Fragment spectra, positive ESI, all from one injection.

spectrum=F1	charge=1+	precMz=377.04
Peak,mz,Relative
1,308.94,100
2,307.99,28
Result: Likely inorganic or metal-containing ion. This scan alone may not settle the call. (p = 0.78). RT 840 s. CE 35.

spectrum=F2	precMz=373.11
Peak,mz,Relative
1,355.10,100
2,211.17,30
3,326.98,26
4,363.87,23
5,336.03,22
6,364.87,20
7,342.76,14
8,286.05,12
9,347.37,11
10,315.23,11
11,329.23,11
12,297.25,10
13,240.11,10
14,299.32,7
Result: Tentative composition C16H21O10+. Another ion of the same compound would help confirm this. RT 840 s. CE 35.

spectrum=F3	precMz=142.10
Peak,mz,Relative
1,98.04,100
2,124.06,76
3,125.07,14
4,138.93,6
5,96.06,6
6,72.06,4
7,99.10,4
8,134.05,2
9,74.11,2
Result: Tentative composition C6H12N3O+. This scan alone may not settle the call. RT 841 s. CE 35.

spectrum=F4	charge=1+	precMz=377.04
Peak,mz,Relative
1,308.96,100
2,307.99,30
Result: Likely inorganic or metal-containing ion. This scan alone may not settle the call. (p = 0.78). RT 841 s. CE 35.

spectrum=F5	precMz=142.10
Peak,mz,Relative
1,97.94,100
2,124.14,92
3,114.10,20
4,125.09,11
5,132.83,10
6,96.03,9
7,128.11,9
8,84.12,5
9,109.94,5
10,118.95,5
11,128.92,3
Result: Tentative composition C6H12N3O+. This scan alone may not settle the call. RT 843 s. CE 35.

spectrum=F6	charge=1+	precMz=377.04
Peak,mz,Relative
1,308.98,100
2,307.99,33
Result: Likely inorganic or metal-containing ion. (p = 0.80). RT 843 s. CE 35.

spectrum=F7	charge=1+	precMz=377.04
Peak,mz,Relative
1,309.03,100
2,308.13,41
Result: Likely inorganic or metal-containing ion. This scan alone may not settle the call. (p = 0.78). RT 845 s. CE 35.

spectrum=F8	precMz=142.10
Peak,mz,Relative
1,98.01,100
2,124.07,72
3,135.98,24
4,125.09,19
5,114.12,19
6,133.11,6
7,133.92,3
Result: Tentative composition C6H12N3O+. This scan alone may not settle the call. The spectrum may be mixed. RT 848 s. CE 35.

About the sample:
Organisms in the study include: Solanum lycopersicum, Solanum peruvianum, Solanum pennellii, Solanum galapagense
Acquired on: LTQ-FT (Thermo Fisher Scientific)
This injection: cultivar: LA0716; tissue: fruit; organism: Solanum pennellii
Dataset: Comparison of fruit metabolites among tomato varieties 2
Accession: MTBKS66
